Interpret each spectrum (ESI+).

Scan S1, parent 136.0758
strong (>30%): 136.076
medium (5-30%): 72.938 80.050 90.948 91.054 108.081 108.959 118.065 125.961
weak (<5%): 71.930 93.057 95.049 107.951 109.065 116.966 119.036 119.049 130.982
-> The ion is C8H10NO+. tR 100 s.

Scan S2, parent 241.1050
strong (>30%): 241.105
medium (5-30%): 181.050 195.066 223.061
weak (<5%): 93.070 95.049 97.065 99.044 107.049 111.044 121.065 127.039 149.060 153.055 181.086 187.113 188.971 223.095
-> Neutral losses: H2O to 223.095. Low-mass fragments fit 99.044 C5H7O2+, 97.065 C6H9O+. tR 224 s.

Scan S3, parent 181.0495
strong (>30%): 135.044 [C8H7O2+] 163.039 [C9H7O3+] 181.050 [C9H9O4+ precursor]
medium (5-30%): 79.055 [C6H7+] 91.054 [C7H7+] 93.070 [C7H9+] 95.049 [C6H7O+] 107.049 [C7H7O+] 107.086 108.044 111.044 [C6H7O2+] 121.065 125.060 [C7H9O2+] 135.081 139.039 [C7H7O3+] 145.029 [C9H5O2+] 153.055 [C8H9O3+] 163.076
-> C9H9O4+; most likely C9H8O4 as [M+H]+. No structure assigned. Estimated probability 0.76. tR 402 s.

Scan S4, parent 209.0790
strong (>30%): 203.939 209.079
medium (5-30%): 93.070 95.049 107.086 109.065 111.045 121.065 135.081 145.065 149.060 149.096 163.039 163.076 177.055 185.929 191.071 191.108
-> Low-mass fragments fit 111.045 C6H7O2+, 109.065 C7H9O+, 107.086 C8H11+, 95.049 C6H7O+, 93.070 C7H9+. tR 450 s.

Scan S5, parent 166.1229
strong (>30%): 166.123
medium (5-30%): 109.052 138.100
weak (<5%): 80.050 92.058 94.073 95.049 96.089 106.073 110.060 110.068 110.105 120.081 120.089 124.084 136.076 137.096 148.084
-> Best ion formula, uncertain: C10H16NO+. tR 485 s.

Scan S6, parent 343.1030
strong (>30%): 181.050 [C9H9O4+]
medium (5-30%): 81.034 [C5H5O+] 85.029 [C4H5O2+] 140.047 155.071 [C8H11O3+] 171.065 [C8H11O4+] 325.092 [C15H17O8+]
weak (<5%): 95.049 99.044 109.029 [C6H5O2+] 199.060
-> Tentatively COc1cc(C(=O)OCC2OC(O)C(O)C(O)C2O)cc(OC)c1O or a related isomer (C15H20O10, [M+H-H2O]+). Class: Tannins. Estimated probability 0.59. tR 491 s.
Structure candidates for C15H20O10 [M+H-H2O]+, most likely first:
- COc1cc(C(=O)OCC2OC(O)C(O)C(O)C2O)cc(OC)c1O 0.59
- Benzoic acid + 1O, 2MeO, O-Hex, COc1cc(C(=O)OC2OC(CO)C(O)C(O)C2O)cc(OC)c1O 0.05
- none of these 0.36

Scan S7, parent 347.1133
strong (>30%): 123.044 [C7H7O2+] 130.123 139.039 [C7H7O3+] 151.039 [C8H7O3+]
medium (5-30%): 137.060 [C8H9O2+] 147.044 [C9H7O2+] 161.060 [C10H9O2+] 165.055 [C9H9O3+] 173.060 [C11H9O2+] 175.076 [C11H11O2+] 177.055 [C10H9O3+] 191.070 [C11H11O3+] 195.065 [C10H11O4+] 207.066 [C11H11O4+] 303.086 [C16H15O6+] 311.091 [C18H15O5+] 329.102 [C18H17O6+] 347.113 [C18H19O7+ precursor]
-> C18H19O7+; most likely C18H18O7 as [M+H]+. No structure assigned. Estimated probability 0.73. tR 512 s.

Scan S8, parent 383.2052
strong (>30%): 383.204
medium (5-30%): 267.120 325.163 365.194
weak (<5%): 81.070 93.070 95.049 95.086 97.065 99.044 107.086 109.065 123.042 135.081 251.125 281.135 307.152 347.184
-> Neutral losses: H2O to 365.194, 2 H2O to 347.184. Tentative formulas, best first: C18H32NaO7+, score 0.54. The first would be C18H32O7 as [M+Na]+. Under C18H32NaO7+: fragments: 365.194 C18H30NaO6+, 325.163 C15H26NaO6+, 307.152 C15H24NaO5+, 281.135 C13H22NaO5+, 267.120 C12H20NaO5+, 251.125 C12H20NaO4+, 135.081 C9H11O+, 123.042 C5H8NaO2+, 109.065 C7H9O+, 107.086 C8H11+, 99.044 C5H7O2+, 97.065 C6H9O+, 95.086 C7H11+, 95.049 C6H7O+, 93.070 C7H9+, 81.070 C6H9+. tR 530 s.

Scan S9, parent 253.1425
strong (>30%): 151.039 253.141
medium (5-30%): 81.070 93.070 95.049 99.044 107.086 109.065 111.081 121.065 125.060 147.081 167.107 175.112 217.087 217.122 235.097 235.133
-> Neutral losses: H2O to 235.133, 2 H2O to 217.122, C6H10O4 to 107.086. Tentative formulas, best first: C14H21O4+, score 0.82. The first would be C14H20O4 as [M+H]+. Under C14H21O4+: assigned ions: 235.133 C14H19O3+, 217.122 C14H17O2+, 175.112 C12H15O+, 167.107 C10H15O2+, 151.039 C8H7O3+, 147.081 C10H11O+, 125.060 C7H9O2+, 121.065 C8H9O+, 111.081 C7H11O+, 109.065 C7H9O+, 107.086 C8H11+, 99.044 C5H7O2+, 95.049 C6H7O+, 93.070 C7H9+, 81.070 C6H9+. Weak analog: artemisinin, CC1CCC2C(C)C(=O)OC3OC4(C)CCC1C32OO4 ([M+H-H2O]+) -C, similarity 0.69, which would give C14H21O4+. tR 540 s.

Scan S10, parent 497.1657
strong (>30%): 151.039 [C8H7O3+]
medium (5-30%): 169.050 [C8H9O4+] 295.081 [C14H15O7+]
weak (<5%): 81.034 109.029 111.044 125.060 [C7H9O2+] 153.055 184.074 185.081 [C9H13O4+] 275.091 313.091 447.346
-> Tentatively COc1cc(C(=O)OCC2OC(Oc3cc(OC)c(OC)c(OC)c3)C(O)C(O)C2O)ccc1O or a related isomer (C23H28O12, [M+H]+). Class: Tannins. Estimated probability 0.52. tR 541 s.
Structure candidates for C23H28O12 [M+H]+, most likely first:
- COc1cc(C(=O)OCC2OC(Oc3cc(OC)c(OC)c(OC)c3)C(O)C(O)C2O)ccc1O 0.52
- none of these 0.48

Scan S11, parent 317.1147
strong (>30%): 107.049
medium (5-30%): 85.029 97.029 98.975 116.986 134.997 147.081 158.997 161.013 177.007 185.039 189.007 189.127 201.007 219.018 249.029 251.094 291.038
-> Probably not a sample metabolite as such: calcium adduct ion, CaC12H23NO6+. Estimated probability 0.54. tR 548 s.

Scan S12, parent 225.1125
strong (>30%): 107.049 [C7H7O+] 161.096 [C11H13O+] 171.081 [C12H11O+] 179.107 [C11H15O2+] 189.091 [C12H13O2+] 207.102 [C12H15O3+] 207.138
medium (5-30%): 91.054 [C7H7+] 95.049 [C6H7O+] 99.044 [C5H7O2+] 105.070 [C8H9+] 119.086 [C9H11+] 123.081 [C8H11O+] 133.101 [C10H13+] 137.096 [C9H13O+] 143.086 [C11H11+] 149.096 [C10H13O+] 225.112 [C12H17O4+ precursor]
-> C12H17O4+; most likely C12H16O4 as [M+H]+. No structure assigned. Estimated probability 0.82. tR 552 s.

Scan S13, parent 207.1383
strong (>30%): 91.054 [C7H7+] 119.049 [C8H7O+] 147.044 149.024 149.096 [C10H13O+] 151.076 [C9H11O2+] 164.047 179.071 192.042 207.138 [C13H19O2+ precursor]
medium (5-30%): 95.049 [C6H7O+] 105.070 [C8H9+] 119.086 [C9H11+] 121.065 [C8H9O+] 123.081 [C8H11O+] 136.052 [C8H8O2+•] 174.032 189.128 [C13H17O+]
-> The ion is C13H19O2+. Estimated probability 0.99. tR 556 s.

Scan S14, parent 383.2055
strong (>30%): 123.042 [C5H8NaO2+] 383.204 [C18H32NaO7+ precursor]
medium (5-30%): 80.023 81.070 [C6H9+] 83.049 [C5H7O+] 95.049 [C6H7O+] 95.086 [C7H11+] 99.044 [C5H7O2+] 101.060 [C5H9O2+] 107.086 [C8H11+] 109.065 [C7H9O+] 123.081 [C8H11O+] 125.096 [C8H13O+] 149.097 [C10H13O+] 167.068 [C7H12NaO3+] 251.126 [C12H20NaO4+] 267.121 [C12H20NaO5+] 365.194 [C18H30NaO6+]
-> Best ion formula, uncertain: C18H32NaO7+. Estimated probability 0.61. tR 565 s.

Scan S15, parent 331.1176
strong (>30%): 331.117 [C18H19O6+ precursor]
medium (5-30%): 137.060 [C8H9O2+] 155.107 165.070 [C13H9+] 181.065 [C13H9O+] 183.081 [C13H11O+] 197.060 [C13H9O2+] 209.058 210.068 [C14H10O2+•] 211.076 [C14H11O2+] 228.079 [C14H12O3+•] 238.063 [C15H10O3+•] 253.086 [C16H13O3+] 255.064 270.085 271.097 [C16H15O4+] 299.092 [C17H15O5+] 316.091
-> C18H19O6+; most likely C18H18O6 as [M+H]+. No structure assigned. This scan alone may not settle the call. Estimated probability 0.78. tR 568 s.

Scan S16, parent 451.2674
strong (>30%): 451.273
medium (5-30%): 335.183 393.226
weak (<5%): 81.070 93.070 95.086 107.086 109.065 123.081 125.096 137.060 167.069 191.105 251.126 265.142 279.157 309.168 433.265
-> Low-mass fragments fit 125.096 C8H13O+, 123.081 C8H11O+, 109.065 C7H9O+, 107.086 C8H11+, 95.086 C7H11+, 93.070 C7H9+, 81.070 C6H9+. tR 579 s.

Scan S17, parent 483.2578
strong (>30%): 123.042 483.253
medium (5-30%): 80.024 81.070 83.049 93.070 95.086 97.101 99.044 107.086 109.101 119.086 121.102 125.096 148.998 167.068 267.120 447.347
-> Low-mass fragments fit 125.096 C8H13O+, 121.102 C9H13+, 119.086 C9H11+, 109.101 C8H13+, 107.086 C8H11+, 99.044 C5H7O2+, 97.101 C7H13+, 95.086 C7H11+, 93.070 C7H9+, 83.049 C5H7O+, 81.070 C6H9+. tR 609 s.

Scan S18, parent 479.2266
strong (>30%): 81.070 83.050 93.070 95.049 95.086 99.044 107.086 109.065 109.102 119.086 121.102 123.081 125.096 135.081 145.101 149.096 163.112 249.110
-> Low-mass fragments fit 163.112 C11H15O+, 149.096 C10H13O+, 145.101 C11H13+, 135.081 C9H11O+, 125.096 C8H13O+, 123.081 C8H11O+, 121.102 C9H13+, 119.086 C9H11+, 109.102 C8H13+, 109.065 C7H9O+, 107.086 C8H11+, 99.044 C5H7O2+, 95.086 C7H11+, 95.049 C6H7O+, 93.070 C7H9+, 83.050 C5H7O+, 81.070 C6H9+. Tentative formulas, best first: C25H35O9+, score 0.35. tR 617 s.

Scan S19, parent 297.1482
strong (>30%): 107.049 [C7H7O+]
medium (5-30%): 125.096 [C8H13O+] 133.065 [C9H9O+]
weak (<5%): 81.070 95.049 95.086 105.070 107.086 109.065 111.081 139.075 153.091
-> The ion is C19H21O3+. This scan alone may not settle the call. Estimated probability 0.93. tR 619 s.

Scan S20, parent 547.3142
strong (>30%): 83.086 [C6H11+] 97.101 [C7H13+] 111.081 [C7H11O+] 125.096 [C8H13O+] 143.071 [C7H11O3+] 175.097 [C8H15O4+] 189.112 [C9H17O4+] 213.113 [C11H17O4+] 227.128 [C12H19O4+] 245.139 [C12H21O5+] 511.291 [C27H43O9+]
medium (5-30%): 79.055 [C6H7+] 107.086 [C8H11+] 129.091 [C7H13O2+] 341.197 [C18H29O6+] 355.212 [C19H31O6+] 373.223 [C19H33O7+] 529.302 [C27H45O10+]
-> Best ion formula, uncertain: C27H47O11+. tR 630 s.

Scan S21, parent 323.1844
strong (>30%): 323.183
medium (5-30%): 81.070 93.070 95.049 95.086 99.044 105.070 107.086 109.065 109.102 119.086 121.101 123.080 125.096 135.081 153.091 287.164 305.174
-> Neutral losses: H2O to 305.174, 2 H2O to 287.164. Tentative formulas, best first: C18H27O5+, score 0.90. Under C18H27O5+: peaks explained: 305.174 C18H25O4+, 287.164 C18H23O3+, 153.091 C9H13O2+, 135.081 C9H11O+, 125.096 C8H13O+, 123.080 C8H11O+, 121.101 C9H13+, 119.086 C9H11+, 109.102 C8H13+, 109.065 C7H9O+, 107.086 C8H11+, 105.070 C8H9+, 99.044 C5H7O2+, 95.086 C7H11+, 95.049 C6H7O+, 93.070 C7H9+, 81.070 C6H9+. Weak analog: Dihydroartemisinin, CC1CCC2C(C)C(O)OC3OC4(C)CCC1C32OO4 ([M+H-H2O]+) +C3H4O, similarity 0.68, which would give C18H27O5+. tR 648 s.

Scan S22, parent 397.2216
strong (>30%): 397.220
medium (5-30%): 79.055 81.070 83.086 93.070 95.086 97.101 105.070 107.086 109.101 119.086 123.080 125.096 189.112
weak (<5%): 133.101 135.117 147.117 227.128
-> Tentative formulas, best first: C21H33O7+, score 0.75. Under C21H33O7+: fragments: 227.128 C12H19O4+, 189.112 C9H17O4+, 147.117 C11H15+, 135.117 C10H15+, 133.101 C10H13+, 125.096 C8H13O+, 123.080 C8H11O+, 119.086 C9H11+, 109.101 C8H13+, 107.086 C8H11+, 105.070 C8H9+, 97.101 C7H13+, 95.086 C7H11+, 93.070 C7H9+, 83.086 C6H11+, 81.070 C6H9+, 79.055 C6H7+. tR 680 s.

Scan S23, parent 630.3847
strong (>30%): 97.101 [C7H13+] 125.096 [C8H13O+] 163.112 [C11H15O+] 189.112 [C9H17O4+] 227.128 [C12H19O4+] 369.228 [C20H33O6+] 387.239 [C20H35O7+]
medium (5-30%): 79.055 [C6H7+] 81.070 [C6H9+] 83.086 [C6H11+] 93.070 [C7H9+] 95.086 [C7H11+] 107.086 [C8H11+] 135.117 [C10H15+] 145.101 [C11H13+] 425.254 [C23H37O7+] 453.248 [C24H37O8+] 595.349 [C32H51O10+]
-> C32H56NO11+; most likely C32H52O11 as [M+NH4]+. No structure assigned. Estimated probability 0.75. tR 685 s.

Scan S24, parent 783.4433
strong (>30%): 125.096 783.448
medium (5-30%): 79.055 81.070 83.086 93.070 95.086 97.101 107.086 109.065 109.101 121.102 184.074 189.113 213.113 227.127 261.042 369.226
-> Low-mass fragments fit 121.102 C9H13+, 109.101 C8H13+, 109.065 C7H9O+, 107.086 C8H11+, 97.101 C7H13+, 95.086 C7H11+, 93.070 C7H9+, 83.086 C6H11+, 81.070 C6H9+, 79.055 C6H7+. tR 699 s.

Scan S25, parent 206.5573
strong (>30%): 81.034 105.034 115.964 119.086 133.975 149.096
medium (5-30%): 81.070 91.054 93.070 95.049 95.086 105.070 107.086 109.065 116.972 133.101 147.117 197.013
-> Not annotated. tR 699 s.

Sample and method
Organism or sample type: Solanum lycopersicum
Mass spectrometer: Q Exactive
Sample metadata: extract: methanol-water (1:1); material: Mesocarp; method: Scherzo column, positive ESI, Q Exactive
Dataset: Tomato Endophyte Positive Mode
